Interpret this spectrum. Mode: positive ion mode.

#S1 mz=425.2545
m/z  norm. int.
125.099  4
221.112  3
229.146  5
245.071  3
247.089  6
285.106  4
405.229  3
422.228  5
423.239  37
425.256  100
No formula scored well. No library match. Retention 4.7 min.

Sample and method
Source: Homo sapiens
Acquired on: impact
Sample: clinical group: healthy; extract: methanol-water (1:1); method: C18 reverse phase, positive ESI, Bruker Maxis Impact; material: feces
Project: SEED Grants - - Fecal
Keywords: GNPS, SEED Grants, Metabolomics, Fecal
